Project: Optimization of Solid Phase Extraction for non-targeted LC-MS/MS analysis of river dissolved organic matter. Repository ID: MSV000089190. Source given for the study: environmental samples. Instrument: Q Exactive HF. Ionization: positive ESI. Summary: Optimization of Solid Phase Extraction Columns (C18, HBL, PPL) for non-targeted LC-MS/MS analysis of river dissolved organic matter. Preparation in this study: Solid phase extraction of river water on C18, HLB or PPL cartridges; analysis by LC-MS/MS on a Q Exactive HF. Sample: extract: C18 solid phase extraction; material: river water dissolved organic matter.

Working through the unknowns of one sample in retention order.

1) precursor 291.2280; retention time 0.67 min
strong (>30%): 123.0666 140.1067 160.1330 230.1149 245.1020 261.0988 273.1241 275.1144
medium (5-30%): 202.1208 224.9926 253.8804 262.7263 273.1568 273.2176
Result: Ion formula C14H31N2O4+; adduct and structure open. A better scan would help confirm this.

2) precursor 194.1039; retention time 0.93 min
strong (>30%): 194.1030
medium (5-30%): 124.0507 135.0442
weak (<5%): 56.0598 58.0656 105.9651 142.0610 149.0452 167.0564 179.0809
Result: Fragments: 124.0507 C5H6N3O+, 58.0656 C3H8N+. Ion C8H12N5O+, likely [M+H]+ of C8H11N5O; structure open.

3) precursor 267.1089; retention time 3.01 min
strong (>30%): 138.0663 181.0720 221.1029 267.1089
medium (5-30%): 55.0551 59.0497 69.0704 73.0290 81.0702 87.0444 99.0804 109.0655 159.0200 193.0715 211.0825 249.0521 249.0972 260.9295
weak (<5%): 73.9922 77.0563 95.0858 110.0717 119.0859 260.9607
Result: Fragment formulas: 221.1029 C10H13N4O2+, 211.0825 C8H11N4O3+, 193.0715 C8H9N4O2+, 181.0720 C7H9N4O2+, 138.0663 C6H8N3O+, 81.0702 C6H9+. [M+H]+ of C11H14N4O4, probably 1-(3-carboxypropyl)-3,7-dimethylxanthine, Cn1cnc2c1c(=O)n(CCCC(=O)O)c(=O)n2C. Confidence 0.75.
Chance of each structure for C11H14N4O4 [M+H]+: 1-(3-carboxypropyl)-3,7-dimethylxanthine, Cn1cnc2c1c(=O)n(CCCC(=O)O)c(=O)n2C 75%; none of these 25%

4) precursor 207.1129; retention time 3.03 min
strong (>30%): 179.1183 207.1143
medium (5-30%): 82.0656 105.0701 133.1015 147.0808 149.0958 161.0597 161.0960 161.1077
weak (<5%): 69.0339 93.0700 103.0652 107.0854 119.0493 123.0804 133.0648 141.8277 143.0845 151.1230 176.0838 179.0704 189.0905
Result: Tentative composition C11H15N2O2+. This spectrum alone may not be enough to confirm it. Confidence 0.84.
Chance of each structure for C11H16N2O3 [M+H-H2O]+: O=C(O)C1CCCN1C(=O)C1=NCCCC1 (in silico) 10%; none of these 90%

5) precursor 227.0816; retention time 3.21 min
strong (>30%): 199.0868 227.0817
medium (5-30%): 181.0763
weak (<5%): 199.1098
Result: Fragments: 199.0868 C12H11N2O+, 181.0763 C12H9N2+. Ion C13H11N2O2+, likely [M+H]+ of C13H10N2O2; structure open. Confidence 0.89.

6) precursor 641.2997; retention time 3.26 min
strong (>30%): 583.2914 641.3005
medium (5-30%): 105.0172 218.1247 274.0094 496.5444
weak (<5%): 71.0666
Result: Tentative composition C26H50NaO16+. Another ion of the same compound would help confirm this.

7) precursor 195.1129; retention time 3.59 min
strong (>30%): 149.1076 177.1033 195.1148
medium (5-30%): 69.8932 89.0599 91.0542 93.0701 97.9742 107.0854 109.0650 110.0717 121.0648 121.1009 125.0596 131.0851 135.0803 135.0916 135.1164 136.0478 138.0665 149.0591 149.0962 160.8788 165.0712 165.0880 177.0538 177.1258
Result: Precursor loses H2O to 177.1033, CH2O2 to 149.1076, C2H4O2 to 135.0916. Small ions: 149.1076 C9H13N2+, 149.0962 C10H13O+, 138.0665 C6H8N3O+, 93.0701 C7H9+, 89.0599 C4H9O2+. Commonly read as 89.0599 (polyethylene glycol unit), though other structures fit.

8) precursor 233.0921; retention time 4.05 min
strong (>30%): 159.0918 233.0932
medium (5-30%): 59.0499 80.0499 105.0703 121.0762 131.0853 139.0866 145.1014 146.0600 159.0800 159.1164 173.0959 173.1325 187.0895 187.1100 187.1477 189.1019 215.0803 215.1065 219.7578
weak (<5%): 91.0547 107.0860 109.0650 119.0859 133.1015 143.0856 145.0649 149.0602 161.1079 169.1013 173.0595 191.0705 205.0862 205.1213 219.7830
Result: Fragments: 159.0918 C10H11N2+, 145.1014 C11H13+. Ion C12H13N2O3+, likely [M+H]+ of C12H12N2O3; structure open. Confidence 0.75.
